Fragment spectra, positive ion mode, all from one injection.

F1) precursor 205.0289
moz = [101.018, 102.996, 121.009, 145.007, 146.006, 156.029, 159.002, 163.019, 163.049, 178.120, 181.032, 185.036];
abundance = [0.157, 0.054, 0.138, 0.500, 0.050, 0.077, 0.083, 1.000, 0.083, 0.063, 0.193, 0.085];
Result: Losses from the precursor: C2H2O to 163.019, C2H4O2 to 145.007. tR 79 s.

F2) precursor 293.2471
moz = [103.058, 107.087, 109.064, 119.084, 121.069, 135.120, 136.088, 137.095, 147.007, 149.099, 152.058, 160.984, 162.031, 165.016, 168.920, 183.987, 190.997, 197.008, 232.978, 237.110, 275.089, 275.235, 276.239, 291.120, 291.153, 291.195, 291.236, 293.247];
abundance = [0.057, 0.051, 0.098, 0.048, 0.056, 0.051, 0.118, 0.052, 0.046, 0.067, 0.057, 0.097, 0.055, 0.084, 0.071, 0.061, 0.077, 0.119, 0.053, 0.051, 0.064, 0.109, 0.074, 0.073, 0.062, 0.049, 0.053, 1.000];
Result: Best ion formula, uncertain: C19H33O2+. tR 304 s.

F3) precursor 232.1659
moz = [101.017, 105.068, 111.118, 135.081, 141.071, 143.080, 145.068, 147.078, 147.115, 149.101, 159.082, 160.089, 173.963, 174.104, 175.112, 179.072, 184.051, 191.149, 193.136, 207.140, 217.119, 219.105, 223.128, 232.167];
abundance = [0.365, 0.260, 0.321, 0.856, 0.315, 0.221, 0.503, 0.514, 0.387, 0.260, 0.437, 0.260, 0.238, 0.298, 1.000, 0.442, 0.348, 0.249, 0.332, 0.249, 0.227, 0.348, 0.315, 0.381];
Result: Best ion formula, uncertain: C13H23NNaO+. Another ion of the same compound would help confirm this. Some main peaks are unassigned, so the spectrum may be mixed. tR 334 s.

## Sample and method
Organism or sample type: Tunicata
Instrument: Bruker Maxis qTOF
Preparation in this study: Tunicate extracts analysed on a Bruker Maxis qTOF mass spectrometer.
Material: tunicate extract
Setting: South Africa marine collection
Method: Bruker Maxis qTOF
Project: South African Tunicate Collection
